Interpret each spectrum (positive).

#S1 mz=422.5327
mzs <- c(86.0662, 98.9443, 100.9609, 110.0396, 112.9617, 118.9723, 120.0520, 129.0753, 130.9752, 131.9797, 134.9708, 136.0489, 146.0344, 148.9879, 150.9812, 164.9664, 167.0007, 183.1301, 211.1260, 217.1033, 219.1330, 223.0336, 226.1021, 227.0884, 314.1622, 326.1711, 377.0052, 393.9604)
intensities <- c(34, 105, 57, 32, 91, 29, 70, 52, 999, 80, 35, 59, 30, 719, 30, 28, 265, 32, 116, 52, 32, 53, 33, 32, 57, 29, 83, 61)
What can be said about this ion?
Reads as inorganic or metal-containing ion. Confidence 0.80. Elutes at 2.1 min.

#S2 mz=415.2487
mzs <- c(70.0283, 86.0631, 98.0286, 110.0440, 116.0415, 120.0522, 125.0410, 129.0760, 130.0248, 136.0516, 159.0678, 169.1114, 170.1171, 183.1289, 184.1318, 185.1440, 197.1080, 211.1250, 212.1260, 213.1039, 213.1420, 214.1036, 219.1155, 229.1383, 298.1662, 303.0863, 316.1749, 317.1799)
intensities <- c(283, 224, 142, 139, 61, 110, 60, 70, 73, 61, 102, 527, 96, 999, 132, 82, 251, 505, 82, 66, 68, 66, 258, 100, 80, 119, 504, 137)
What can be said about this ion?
By mass alone: 70.0283 C3H4NO+. No formula scored well. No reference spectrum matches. Elutes at 2.1 min.

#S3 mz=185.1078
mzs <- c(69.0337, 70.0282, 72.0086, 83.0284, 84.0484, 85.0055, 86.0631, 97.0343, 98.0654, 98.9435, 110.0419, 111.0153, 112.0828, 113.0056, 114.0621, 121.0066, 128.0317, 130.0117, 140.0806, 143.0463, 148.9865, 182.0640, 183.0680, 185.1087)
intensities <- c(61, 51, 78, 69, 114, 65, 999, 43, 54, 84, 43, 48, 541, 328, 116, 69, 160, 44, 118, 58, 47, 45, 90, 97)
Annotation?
No formula scored well. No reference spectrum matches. Elutes at 2.3 min.

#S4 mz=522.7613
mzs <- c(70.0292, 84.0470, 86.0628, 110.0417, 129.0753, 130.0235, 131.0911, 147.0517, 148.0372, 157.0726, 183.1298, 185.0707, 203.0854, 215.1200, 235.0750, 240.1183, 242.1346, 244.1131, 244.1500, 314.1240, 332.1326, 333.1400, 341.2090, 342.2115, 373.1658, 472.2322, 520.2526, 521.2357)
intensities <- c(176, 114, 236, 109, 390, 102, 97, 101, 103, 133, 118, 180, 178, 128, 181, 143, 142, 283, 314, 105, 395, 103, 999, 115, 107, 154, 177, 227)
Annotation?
By mass alone: 70.0292 C3H4NO+. No formula scored well. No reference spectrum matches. Elutes at 2.3 min.

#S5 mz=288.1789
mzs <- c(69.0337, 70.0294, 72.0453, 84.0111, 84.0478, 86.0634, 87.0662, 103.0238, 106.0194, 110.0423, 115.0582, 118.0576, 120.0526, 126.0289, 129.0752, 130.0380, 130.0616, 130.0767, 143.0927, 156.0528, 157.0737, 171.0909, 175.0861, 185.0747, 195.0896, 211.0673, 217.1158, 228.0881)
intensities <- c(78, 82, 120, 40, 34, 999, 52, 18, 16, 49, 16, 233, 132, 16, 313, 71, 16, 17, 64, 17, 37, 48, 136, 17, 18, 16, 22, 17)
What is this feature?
Reads as magnesium adduct ion (MgC11H26N3O4+). Confidence 0.55. Elutes at 2.4 min.

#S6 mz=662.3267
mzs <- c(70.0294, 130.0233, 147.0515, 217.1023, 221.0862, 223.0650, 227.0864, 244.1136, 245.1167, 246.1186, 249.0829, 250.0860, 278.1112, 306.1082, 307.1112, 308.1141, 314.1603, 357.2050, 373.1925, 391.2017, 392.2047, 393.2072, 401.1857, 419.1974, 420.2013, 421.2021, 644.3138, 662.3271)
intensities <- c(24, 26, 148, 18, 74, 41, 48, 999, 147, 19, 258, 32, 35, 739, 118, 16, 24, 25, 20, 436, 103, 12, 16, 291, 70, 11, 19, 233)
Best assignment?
No formula scored well. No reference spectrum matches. Elutes at 2.4 min.

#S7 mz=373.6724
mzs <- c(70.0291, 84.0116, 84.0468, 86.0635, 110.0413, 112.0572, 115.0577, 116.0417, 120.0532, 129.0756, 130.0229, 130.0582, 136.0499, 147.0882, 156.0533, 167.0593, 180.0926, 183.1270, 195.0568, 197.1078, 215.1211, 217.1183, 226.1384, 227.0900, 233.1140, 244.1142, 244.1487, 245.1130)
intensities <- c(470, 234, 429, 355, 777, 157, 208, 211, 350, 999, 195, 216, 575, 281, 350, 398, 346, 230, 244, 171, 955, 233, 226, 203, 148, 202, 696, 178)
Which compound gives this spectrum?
By mass alone: 70.0291 C3H4NO+. No formula scored well. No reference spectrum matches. Elutes at 2.4 min.

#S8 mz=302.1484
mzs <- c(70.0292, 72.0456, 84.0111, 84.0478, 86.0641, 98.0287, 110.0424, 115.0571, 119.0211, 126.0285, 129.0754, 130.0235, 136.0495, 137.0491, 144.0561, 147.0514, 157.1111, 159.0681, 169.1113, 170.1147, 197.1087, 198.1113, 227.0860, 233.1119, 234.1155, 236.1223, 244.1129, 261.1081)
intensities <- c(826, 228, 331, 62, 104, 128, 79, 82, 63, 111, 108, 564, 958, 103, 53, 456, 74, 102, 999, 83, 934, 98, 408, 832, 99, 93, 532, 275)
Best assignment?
By mass alone: 144.0561 C8H6N3+, 70.0292 C3H4NO+. No formula scored well. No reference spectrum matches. Elutes at 2.5 min.

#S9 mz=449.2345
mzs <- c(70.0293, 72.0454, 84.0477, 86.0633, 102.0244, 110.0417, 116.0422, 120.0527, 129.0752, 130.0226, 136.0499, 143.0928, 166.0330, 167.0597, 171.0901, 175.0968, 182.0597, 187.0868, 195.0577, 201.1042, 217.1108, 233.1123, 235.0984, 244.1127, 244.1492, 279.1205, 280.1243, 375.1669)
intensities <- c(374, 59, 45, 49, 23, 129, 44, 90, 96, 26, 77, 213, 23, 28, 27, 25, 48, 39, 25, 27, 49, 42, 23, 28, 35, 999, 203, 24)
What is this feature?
By mass alone: 143.0928 C5H11N4O+, 70.0293 C3H4NO+. No formula scored well. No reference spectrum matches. Elutes at 2.5 min.

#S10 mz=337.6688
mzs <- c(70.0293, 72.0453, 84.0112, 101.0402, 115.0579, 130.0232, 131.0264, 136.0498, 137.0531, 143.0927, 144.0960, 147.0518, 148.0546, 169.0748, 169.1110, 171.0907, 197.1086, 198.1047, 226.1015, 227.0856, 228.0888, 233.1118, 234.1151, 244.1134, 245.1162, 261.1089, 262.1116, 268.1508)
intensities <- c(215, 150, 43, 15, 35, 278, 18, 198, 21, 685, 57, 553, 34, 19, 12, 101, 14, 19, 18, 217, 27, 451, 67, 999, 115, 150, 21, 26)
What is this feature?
By mass alone: 70.0293 C3H4NO+. No formula scored well. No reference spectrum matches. Elutes at 2.6 min.

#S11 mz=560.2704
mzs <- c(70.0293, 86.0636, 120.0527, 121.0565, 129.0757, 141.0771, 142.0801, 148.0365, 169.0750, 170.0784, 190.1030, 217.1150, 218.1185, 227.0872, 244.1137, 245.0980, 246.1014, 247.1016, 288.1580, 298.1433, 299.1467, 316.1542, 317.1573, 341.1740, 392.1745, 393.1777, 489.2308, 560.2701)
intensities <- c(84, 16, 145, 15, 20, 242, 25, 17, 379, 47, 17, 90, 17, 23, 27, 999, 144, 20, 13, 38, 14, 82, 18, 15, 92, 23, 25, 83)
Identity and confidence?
By mass alone: 141.0771 C5H9N4O+, 70.0293 C3H4NO+. No formula scored well. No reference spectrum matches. Elutes at 2.7 min.

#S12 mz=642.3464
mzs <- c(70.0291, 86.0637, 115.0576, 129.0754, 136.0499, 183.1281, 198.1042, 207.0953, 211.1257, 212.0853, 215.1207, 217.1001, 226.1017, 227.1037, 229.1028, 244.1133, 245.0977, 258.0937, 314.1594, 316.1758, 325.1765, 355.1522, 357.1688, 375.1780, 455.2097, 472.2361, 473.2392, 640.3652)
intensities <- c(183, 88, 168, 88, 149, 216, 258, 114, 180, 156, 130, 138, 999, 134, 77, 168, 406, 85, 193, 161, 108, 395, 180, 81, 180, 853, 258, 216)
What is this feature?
By mass alone: 70.0291 C3H4NO+. No formula scored well. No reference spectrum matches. Elutes at 2.7 min.

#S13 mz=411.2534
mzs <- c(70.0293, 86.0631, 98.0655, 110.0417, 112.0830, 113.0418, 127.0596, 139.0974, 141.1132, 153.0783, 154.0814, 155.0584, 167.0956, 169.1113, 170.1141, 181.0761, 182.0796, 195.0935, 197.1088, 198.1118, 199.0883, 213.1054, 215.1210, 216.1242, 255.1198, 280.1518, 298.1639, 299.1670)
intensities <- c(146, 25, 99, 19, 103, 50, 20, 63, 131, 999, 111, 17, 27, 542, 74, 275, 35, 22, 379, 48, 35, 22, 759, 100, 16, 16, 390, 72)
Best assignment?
By mass alone: 141.1132 C6H13N4+, 139.0974 C6H11N4+, 70.0293 C3H4NO+. No formula scored well. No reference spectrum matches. Elutes at 2.8 min.

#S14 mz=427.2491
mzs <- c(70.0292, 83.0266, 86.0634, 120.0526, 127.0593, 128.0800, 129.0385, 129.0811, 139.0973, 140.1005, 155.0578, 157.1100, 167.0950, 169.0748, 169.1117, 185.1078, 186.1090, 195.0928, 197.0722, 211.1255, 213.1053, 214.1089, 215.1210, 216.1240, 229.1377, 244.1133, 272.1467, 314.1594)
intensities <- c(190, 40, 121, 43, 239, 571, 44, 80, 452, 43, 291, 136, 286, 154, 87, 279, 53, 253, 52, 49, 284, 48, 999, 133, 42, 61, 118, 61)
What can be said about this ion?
By mass alone: 139.0973 C6H11N4+, 70.0292 C3H4NO+. No formula scored well. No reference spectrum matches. Elutes at 2.8 min.

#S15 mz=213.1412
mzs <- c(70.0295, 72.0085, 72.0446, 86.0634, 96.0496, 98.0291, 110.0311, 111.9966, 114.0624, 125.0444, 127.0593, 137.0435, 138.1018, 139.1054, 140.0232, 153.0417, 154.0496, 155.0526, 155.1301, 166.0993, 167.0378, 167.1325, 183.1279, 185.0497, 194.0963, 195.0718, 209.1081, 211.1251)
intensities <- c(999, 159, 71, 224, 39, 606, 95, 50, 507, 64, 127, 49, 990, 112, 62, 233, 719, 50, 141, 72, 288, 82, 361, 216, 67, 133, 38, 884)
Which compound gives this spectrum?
No formula scored well. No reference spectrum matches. Elutes at 2.8 min.

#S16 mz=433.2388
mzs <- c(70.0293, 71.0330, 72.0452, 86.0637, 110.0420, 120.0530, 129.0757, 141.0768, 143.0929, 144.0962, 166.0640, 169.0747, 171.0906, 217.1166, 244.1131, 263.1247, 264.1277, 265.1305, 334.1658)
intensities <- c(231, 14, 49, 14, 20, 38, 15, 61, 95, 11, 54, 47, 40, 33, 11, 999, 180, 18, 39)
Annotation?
By mass alone: 143.0929 C5H11N4O+, 141.0768 C5H9N4O+, 70.0293 C3H4NO+. No formula scored well. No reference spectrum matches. Elutes at 2.8 min.

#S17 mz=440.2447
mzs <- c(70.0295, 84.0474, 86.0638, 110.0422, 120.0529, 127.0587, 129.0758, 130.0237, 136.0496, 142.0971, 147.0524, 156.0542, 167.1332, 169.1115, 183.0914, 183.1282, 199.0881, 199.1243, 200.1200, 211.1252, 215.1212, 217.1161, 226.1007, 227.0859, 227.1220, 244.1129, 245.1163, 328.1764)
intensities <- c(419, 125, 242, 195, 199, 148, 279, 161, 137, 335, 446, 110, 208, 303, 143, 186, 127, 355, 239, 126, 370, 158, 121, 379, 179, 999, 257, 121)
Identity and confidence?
By mass alone: 142.0971 C6H12N3O+. No formula scored well. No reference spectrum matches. Elutes at 2.8 min.

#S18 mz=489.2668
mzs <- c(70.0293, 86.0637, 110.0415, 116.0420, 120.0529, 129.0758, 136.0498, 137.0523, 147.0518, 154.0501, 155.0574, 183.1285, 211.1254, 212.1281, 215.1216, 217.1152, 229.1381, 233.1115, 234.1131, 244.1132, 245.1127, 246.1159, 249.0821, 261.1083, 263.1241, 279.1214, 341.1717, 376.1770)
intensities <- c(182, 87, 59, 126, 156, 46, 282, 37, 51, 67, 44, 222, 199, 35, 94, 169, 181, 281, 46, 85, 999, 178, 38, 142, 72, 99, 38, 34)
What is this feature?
By mass alone: 154.0501 C7H8NO3+, 70.0293 C3H4NO+. No formula scored well. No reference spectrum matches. Elutes at 2.8 min.

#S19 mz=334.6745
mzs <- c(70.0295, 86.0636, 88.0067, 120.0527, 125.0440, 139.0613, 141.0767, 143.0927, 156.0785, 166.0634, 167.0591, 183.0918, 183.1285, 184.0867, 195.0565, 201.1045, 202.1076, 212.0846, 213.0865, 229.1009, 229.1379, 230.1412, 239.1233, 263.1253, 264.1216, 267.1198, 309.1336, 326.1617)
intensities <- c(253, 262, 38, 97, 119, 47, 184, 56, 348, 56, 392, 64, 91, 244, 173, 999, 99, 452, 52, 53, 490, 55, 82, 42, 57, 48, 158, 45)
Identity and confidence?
No formula scored well. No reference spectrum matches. Elutes at 3.0 min.

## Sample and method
Organism or sample type: Roseomonas sp.
Mass spectrometer: impact HD
Medium: TSB
Setting: human skin isolate
Material: culture extract of skin isolate
Extract: SPE HLB, 100% MeOH elution
Data set: Human Skin Microbiome Isolates
Tags: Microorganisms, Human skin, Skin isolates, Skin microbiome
